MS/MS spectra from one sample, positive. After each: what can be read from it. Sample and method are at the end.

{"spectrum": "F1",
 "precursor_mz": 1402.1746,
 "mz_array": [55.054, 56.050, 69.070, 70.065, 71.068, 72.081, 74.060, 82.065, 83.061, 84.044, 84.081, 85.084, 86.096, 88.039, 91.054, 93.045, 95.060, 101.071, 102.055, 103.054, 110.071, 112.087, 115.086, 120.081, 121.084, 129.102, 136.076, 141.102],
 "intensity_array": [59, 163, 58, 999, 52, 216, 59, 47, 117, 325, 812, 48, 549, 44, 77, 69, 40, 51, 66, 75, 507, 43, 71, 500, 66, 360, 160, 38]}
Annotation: Fragments with one fitting formula: 136.076 C8H10NO+, 129.102 C6H13N2O+, 120.081 C8H10N+, 115.086 C5H11N2O+, 110.071 C5H8N3+, 103.054 C8H7+, 102.055 C4H8NO2+, 101.071 C4H9N2O+, 93.045 C5H5N2+, 91.054 C7H7+, 86.096 C5H12N+, 84.081 C5H10N+, 84.044 C4H6NO+, 83.061 C4H7N2+, 74.060 C3H8NO+, 72.081 C4H10N+, 70.065 C4H8N+, 69.070 C5H9+, 56.050 C3H6N+, 55.054 C4H7+. Possible markers: 136.076 (tyrosine immonium), 120.081 (phenylalanine immonium), 110.071 (histidine immonium). It comes off at 4.9 min.

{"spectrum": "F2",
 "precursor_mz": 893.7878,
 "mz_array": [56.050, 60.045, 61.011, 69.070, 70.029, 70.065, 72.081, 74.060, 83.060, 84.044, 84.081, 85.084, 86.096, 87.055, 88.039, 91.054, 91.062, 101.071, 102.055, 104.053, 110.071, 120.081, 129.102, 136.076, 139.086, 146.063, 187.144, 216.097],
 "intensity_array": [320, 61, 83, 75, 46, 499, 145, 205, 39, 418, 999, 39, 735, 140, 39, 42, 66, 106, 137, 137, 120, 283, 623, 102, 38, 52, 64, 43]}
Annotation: Fragments with one fitting formula: 136.076 C8H10NO+, 129.102 C6H13N2O+, 120.081 C8H10N+, 110.071 C5H8N3+, 102.055 C4H8NO2+, 101.071 C4H9N2O+, 87.055 C3H7N2O+, 86.096 C5H12N+, 84.081 C5H10N+, 84.044 C4H6NO+, 74.060 C3H8NO+, 72.081 C4H10N+, 70.065 C4H8N+, 69.070 C5H9+, 60.045 C2H6NO+, 56.050 C3H6N+. Possible markers: 120.081 (phenylalanine immonium), 86.096 (leucine or isoleucine immonium), 84.081 (lysine or pipecolate immonium). It comes off at 4.9 min.

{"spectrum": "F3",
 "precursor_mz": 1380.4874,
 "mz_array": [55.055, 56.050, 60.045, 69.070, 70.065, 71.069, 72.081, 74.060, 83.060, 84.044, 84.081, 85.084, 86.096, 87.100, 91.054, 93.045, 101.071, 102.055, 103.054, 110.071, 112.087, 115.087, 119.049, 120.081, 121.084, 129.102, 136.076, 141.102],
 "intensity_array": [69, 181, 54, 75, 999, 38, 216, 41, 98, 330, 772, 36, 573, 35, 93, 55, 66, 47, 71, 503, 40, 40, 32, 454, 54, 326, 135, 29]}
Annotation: Fragments with one fitting formula: 136.076 C8H10NO+, 129.102 C6H13N2O+, 120.081 C8H10N+, 110.071 C5H8N3+, 103.054 C8H7+, 101.071 C4H9N2O+, 93.045 C5H5N2+, 91.054 C7H7+, 86.096 C5H12N+, 84.081 C5H10N+, 84.044 C4H6NO+, 83.060 C4H7N2+, 72.081 C4H10N+, 70.065 C4H8N+, 69.070 C5H9+, 60.045 C2H6NO+, 56.050 C3H6N+, 55.055 C4H7+. Possible markers: 120.081 (phenylalanine immonium), 110.071 (histidine immonium), 86.096 (leucine or isoleucine immonium). It comes off at 4.9 min.

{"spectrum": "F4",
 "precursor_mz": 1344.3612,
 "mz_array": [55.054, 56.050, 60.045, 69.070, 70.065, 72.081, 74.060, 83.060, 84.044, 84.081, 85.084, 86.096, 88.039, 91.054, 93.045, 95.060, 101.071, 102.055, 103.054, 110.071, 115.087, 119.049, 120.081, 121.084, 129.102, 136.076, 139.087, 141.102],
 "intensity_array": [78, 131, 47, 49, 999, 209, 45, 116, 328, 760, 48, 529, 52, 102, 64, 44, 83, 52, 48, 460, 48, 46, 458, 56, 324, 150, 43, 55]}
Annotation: Fragments with one fitting formula: 141.102 C7H13N2O+, 136.076 C8H10NO+, 129.102 C6H13N2O+, 120.081 C8H10N+, 110.071 C5H8N3+, 102.055 C4H8NO2+, 101.071 C4H9N2O+, 93.045 C5H5N2+, 91.054 C7H7+, 88.039 C3H6NO2+, 86.096 C5H12N+, 84.081 C5H10N+, 84.044 C4H6NO+, 83.060 C4H7N2+, 72.081 C4H10N+, 70.065 C4H8N+, 56.050 C3H6N+, 55.054 C4H7+. Possible markers: 136.076 (tyrosine immonium), 120.081 (phenylalanine immonium), 110.071 (histidine immonium). It comes off at 4.9 min.

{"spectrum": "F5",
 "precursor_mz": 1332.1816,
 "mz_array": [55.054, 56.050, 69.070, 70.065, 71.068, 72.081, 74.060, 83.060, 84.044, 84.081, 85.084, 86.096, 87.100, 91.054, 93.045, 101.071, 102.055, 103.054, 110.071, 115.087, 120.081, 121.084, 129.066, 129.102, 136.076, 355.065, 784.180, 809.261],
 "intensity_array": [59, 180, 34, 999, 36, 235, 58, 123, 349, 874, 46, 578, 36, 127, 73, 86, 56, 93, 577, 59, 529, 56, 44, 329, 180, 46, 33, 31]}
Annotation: Fragments with one fitting formula: 136.076 C8H10NO+, 129.102 C6H13N2O+, 120.081 C8H10N+, 115.087 C5H11N2O+, 110.071 C5H8N3+, 103.054 C8H7+, 102.055 C4H8NO2+, 101.071 C4H9N2O+, 93.045 C5H5N2+, 91.054 C7H7+, 86.096 C5H12N+, 84.081 C5H10N+, 84.044 C4H6NO+, 83.060 C4H7N2+, 74.060 C3H8NO+, 72.081 C4H10N+, 70.065 C4H8N+, 56.050 C3H6N+, 55.054 C4H7+. Possible markers: 136.076 (tyrosine immonium), 120.081 (phenylalanine immonium), 110.071 (histidine immonium). It comes off at 4.9 min.

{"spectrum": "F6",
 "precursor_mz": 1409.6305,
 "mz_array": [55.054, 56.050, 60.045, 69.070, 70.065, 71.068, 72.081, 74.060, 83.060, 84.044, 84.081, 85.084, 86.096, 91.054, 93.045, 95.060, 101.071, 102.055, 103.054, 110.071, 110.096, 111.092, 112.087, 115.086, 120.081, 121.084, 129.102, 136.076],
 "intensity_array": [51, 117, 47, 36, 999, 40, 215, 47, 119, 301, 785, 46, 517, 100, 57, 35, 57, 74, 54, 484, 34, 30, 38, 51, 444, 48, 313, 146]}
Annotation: Fragments with one fitting formula: 136.076 C8H10NO+, 129.102 C6H13N2O+, 120.081 C8H10N+, 115.086 C5H11N2O+, 110.071 C5H8N3+, 103.054 C8H7+, 102.055 C4H8NO2+, 101.071 C4H9N2O+, 93.045 C5H5N2+, 91.054 C7H7+, 86.096 C5H12N+, 84.081 C5H10N+, 84.044 C4H6NO+, 83.060 C4H7N2+, 72.081 C4H10N+, 70.065 C4H8N+, 56.050 C3H6N+, 55.054 C4H7+. Possible markers: 120.081 (phenylalanine immonium), 110.071 (histidine immonium), 86.096 (leucine or isoleucine immonium). It comes off at 4.9 min.

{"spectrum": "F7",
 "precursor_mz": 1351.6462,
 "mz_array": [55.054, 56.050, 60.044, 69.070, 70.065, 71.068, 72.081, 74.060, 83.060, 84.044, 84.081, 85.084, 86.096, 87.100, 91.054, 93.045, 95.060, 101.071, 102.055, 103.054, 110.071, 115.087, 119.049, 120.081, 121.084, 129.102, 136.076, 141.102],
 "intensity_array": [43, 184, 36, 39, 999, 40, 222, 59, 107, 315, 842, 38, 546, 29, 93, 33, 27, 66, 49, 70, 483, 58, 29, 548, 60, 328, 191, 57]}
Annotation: Fragments with one fitting formula: 141.102 C7H13N2O+, 136.076 C8H10NO+, 129.102 C6H13N2O+, 120.081 C8H10N+, 115.087 C5H11N2O+, 110.071 C5H8N3+, 103.054 C8H7+, 101.071 C4H9N2O+, 91.054 C7H7+, 86.096 C5H12N+, 84.081 C5H10N+, 84.044 C4H6NO+, 83.060 C4H7N2+, 74.060 C3H8NO+, 72.081 C4H10N+, 70.065 C4H8N+, 56.050 C3H6N+. Possible markers: 136.076 (tyrosine immonium), 120.081 (phenylalanine immonium), 110.071 (histidine immonium). It comes off at 4.9 min.

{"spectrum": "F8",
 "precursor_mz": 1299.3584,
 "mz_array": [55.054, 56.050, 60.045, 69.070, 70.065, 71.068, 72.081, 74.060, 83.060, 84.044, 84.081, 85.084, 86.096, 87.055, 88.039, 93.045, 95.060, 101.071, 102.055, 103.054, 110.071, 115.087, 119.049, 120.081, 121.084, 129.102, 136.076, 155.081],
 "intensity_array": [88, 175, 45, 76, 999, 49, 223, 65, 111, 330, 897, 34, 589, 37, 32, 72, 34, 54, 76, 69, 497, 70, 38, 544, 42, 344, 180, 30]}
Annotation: Ion formula probably C63H61Cl2N10O17+. Estimated probability 0.80. It comes off at 4.9 min.
Peak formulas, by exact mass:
- 55.054 C4H7+
- 56.050 C3H6N+
- 60.045 C2H6NO+
- 69.070 C5H9+
- 70.065 C4H8N+
- 72.081 C4H10N+
- 74.060 C3H8NO+
- 83.060 C4H7N2+
- 84.044 C4H6NO+
- 84.081 C5H10N+
- 86.096 C5H12N+
- 93.045 C5H5N2+
- 101.071 C4H9N2O+
- 102.055 C4H8NO2+
- 103.054 C8H7+
- 110.071 C5H8N3+
- 115.087 C5H11N2O+
- 120.081 C8H10N+
- 129.102 C6H13N2O+
- 136.076 C8H10NO+

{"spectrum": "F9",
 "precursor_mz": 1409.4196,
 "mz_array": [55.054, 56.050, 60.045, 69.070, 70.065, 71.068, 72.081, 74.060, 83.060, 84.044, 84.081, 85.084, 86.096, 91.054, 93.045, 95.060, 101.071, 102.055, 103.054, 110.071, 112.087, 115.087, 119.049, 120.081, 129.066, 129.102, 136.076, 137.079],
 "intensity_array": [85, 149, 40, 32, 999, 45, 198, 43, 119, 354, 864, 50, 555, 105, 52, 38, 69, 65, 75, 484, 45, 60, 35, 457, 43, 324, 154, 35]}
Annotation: Fragments with one fitting formula: 136.076 C8H10NO+, 129.102 C6H13N2O+, 120.081 C8H10N+, 115.087 C5H11N2O+, 110.071 C5H8N3+, 103.054 C8H7+, 102.055 C4H8NO2+, 101.071 C4H9N2O+, 93.045 C5H5N2+, 91.054 C7H7+, 86.096 C5H12N+, 84.081 C5H10N+, 84.044 C4H6NO+, 83.060 C4H7N2+, 72.081 C4H10N+, 70.065 C4H8N+, 56.050 C3H6N+, 55.054 C4H7+. Possible markers: 136.076 (tyrosine immonium), 120.081 (phenylalanine immonium), 110.071 (histidine immonium). It comes off at 4.9 min.

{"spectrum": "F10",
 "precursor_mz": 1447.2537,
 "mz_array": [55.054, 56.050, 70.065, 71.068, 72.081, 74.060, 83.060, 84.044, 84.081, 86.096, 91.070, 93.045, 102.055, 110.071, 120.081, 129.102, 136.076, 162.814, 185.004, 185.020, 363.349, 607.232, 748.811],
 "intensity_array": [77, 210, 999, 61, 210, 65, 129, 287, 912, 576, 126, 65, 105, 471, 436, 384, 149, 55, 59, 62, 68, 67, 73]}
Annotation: Fragments with one fitting formula: 136.076 C8H10NO+, 129.102 C6H13N2O+, 120.081 C8H10N+, 110.071 C5H8N3+, 102.055 C4H8NO2+, 93.045 C5H5N2+, 86.096 C5H12N+, 84.081 C5H10N+, 84.044 C4H6NO+, 83.060 C4H7N2+, 74.060 C3H8NO+, 72.081 C4H10N+, 70.065 C4H8N+, 56.050 C3H6N+, 55.054 C4H7+. Possible markers: 120.081 (phenylalanine immonium), 110.071 (histidine immonium), 86.096 (leucine or isoleucine immonium). It comes off at 4.9 min.

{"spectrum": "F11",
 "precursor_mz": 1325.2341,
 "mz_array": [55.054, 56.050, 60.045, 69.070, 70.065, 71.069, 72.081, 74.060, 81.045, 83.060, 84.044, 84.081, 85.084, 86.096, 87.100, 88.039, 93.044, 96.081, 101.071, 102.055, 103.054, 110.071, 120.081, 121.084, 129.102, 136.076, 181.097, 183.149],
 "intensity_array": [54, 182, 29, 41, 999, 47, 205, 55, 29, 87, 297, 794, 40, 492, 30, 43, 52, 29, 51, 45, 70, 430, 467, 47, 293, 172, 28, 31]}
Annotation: Fragments with one fitting formula: 136.076 C8H10NO+, 129.102 C6H13N2O+, 120.081 C8H10N+, 110.071 C5H8N3+, 103.054 C8H7+, 101.071 C4H9N2O+, 93.044 C5H5N2+, 86.096 C5H12N+, 84.081 C5H10N+, 84.044 C4H6NO+, 83.060 C4H7N2+, 74.060 C3H8NO+, 72.081 C4H10N+, 70.065 C4H8N+, 56.050 C3H6N+, 55.054 C4H7+. Possible markers: 136.076 (tyrosine immonium), 120.081 (phenylalanine immonium), 110.071 (histidine immonium). It comes off at 4.9 min.

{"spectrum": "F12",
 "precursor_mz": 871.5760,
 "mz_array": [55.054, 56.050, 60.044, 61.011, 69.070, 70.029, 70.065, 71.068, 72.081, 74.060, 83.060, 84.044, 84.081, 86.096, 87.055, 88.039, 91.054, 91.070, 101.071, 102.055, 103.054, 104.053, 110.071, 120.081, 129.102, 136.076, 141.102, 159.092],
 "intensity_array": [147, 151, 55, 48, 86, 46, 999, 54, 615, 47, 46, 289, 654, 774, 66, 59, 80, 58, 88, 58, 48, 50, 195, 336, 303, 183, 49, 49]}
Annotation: Fragments with one fitting formula: 136.076 C8H10NO+, 129.102 C6H13N2O+, 120.081 C8H10N+, 110.071 C5H8N3+, 102.055 C4H8NO2+, 101.071 C4H9N2O+, 91.054 C7H7+, 88.039 C3H6NO2+, 87.055 C3H7N2O+, 86.096 C5H12N+, 84.081 C5H10N+, 84.044 C4H6NO+, 72.081 C4H10N+, 70.065 C4H8N+, 69.070 C5H9+, 60.044 C2H6NO+, 56.050 C3H6N+, 55.054 C4H7+. Possible markers: 136.076 (tyrosine immonium), 120.081 (phenylalanine immonium), 110.071 (histidine immonium). It comes off at 4.9 min.

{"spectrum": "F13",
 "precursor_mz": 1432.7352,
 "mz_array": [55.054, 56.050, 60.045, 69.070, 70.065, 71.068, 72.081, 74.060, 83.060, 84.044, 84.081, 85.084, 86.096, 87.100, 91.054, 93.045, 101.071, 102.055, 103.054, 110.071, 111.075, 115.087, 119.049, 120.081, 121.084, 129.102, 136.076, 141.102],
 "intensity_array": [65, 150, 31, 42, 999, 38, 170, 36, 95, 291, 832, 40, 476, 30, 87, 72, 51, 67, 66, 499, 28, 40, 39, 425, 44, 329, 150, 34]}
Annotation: Fragments with one fitting formula: 136.076 C8H10NO+, 129.102 C6H13N2O+, 120.081 C8H10N+, 110.071 C5H8N3+, 103.054 C8H7+, 102.055 C4H8NO2+, 101.071 C4H9N2O+, 93.045 C5H5N2+, 91.054 C7H7+, 86.096 C5H12N+, 84.081 C5H10N+, 84.044 C4H6NO+, 83.060 C4H7N2+, 72.081 C4H10N+, 70.065 C4H8N+, 56.050 C3H6N+, 55.054 C4H7+. Possible markers: 136.076 (tyrosine immonium), 120.081 (phenylalanine immonium), 110.071 (histidine immonium). It comes off at 4.9 min.

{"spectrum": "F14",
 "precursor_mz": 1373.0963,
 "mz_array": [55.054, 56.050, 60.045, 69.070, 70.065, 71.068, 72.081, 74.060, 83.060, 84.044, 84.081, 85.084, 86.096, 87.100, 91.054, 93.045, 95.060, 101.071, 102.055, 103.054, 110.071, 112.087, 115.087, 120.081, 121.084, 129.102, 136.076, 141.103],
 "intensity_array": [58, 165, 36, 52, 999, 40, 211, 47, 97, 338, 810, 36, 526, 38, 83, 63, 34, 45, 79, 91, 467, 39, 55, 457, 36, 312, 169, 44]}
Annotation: Fragments with one fitting formula: 136.076 C8H10NO+, 129.102 C6H13N2O+, 120.081 C8H10N+, 115.087 C5H11N2O+, 110.071 C5H8N3+, 103.054 C8H7+, 102.055 C4H8NO2+, 93.045 C5H5N2+, 91.054 C7H7+, 86.096 C5H12N+, 84.081 C5H10N+, 84.044 C4H6NO+, 83.060 C4H7N2+, 72.081 C4H10N+, 70.065 C4H8N+, 69.070 C5H9+, 56.050 C3H6N+, 55.054 C4H7+. Possible markers: 136.076 (tyrosine immonium), 120.081 (phenylalanine immonium), 110.071 (histidine immonium). It comes off at 4.9 min.

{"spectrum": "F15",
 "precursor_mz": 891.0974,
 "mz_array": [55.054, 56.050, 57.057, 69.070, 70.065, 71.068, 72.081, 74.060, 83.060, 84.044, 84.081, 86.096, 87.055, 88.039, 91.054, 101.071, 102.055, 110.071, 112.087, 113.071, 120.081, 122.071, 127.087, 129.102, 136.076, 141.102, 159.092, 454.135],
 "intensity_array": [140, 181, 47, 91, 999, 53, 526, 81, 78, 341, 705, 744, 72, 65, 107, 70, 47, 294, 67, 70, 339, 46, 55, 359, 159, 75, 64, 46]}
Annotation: Fragments with one fitting formula: 159.092 C10H11N2+, 141.102 C7H13N2O+, 136.076 C8H10NO+, 129.102 C6H13N2O+, 120.081 C8H10N+, 113.071 C5H9N2O+, 112.087 C5H10N3+, 110.071 C5H8N3+, 101.071 C4H9N2O+, 91.054 C7H7+, 88.039 C3H6NO2+, 87.055 C3H7N2O+, 86.096 C5H12N+, 84.081 C5H10N+, 84.044 C4H6NO+, 83.060 C4H7N2+, 74.060 C3H8NO+, 72.081 C4H10N+, 70.065 C4H8N+, 69.070 C5H9+, 56.050 C3H6N+, 55.054 C4H7+. Possible markers: 136.076 (tyrosine immonium), 120.081 (phenylalanine immonium), 110.071 (histidine immonium). It comes off at 4.9 min.

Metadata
Source: Mus musculus
Acquired on: Q Exactive
Preparation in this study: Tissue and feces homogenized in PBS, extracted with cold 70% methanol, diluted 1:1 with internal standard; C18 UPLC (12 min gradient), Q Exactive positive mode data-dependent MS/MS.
Run details: extract: 70% methanol; material: ileum
Title: BAAT knockout mouse metabolome
Accession: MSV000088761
